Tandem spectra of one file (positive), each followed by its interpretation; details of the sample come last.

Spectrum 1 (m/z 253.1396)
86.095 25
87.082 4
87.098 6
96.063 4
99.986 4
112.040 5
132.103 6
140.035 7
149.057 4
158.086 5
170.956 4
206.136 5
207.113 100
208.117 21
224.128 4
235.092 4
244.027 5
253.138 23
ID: By mass alone: 86.095 C5H12N+. Often a marker: 86.095 (leucine or isoleucine immonium); isomers are possible. No confident formula. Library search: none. It comes off at 3.3 min.

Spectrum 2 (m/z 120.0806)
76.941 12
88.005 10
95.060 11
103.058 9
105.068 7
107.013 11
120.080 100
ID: Ion formula probably C8H10N+. Possibly formed in the source. It comes off at 8.2 min.

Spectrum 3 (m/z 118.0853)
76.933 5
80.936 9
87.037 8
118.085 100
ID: Ion formula probably C5H12NO2+. A better scan would help confirm this. It comes off at 9.0 min.

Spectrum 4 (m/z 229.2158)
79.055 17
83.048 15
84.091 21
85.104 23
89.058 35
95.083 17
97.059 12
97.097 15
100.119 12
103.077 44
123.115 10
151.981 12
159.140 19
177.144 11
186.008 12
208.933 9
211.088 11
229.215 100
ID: The ion is C14H29O2+. A better scan would help confirm this. Some main peaks are unassigned, so the spectrum may be mixed. It comes off at 5.9 min.

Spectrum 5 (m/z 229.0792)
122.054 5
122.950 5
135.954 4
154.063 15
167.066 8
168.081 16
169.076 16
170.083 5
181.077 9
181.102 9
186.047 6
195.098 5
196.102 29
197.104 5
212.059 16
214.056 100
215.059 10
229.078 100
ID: C13H13N2S+; most likely C13H12N2S as [M+H]+. No structure assigned. A better scan would help confirm this. Confidence 0.75. It comes off at 3.5 min.
Peaks:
- 168.081 C12H10N+ (CH3NS lost)
- 169.076 C11H9N2+ (C2H4S lost)
- 214.056 C12H10N2S+•
- 229.078 C13H13N2S+ precursor

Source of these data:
Source given for the study: Homo sapiens
Instrument: maXis
Method: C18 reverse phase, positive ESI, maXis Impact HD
Medium: reinforced clostridial medium
Extract: SPE, 100% methanol elution
Setting: aerobic
Material: culture supernatant
Strain: Klebsiella oxytoca MIT 10-5248
Title: HMP cultures full set
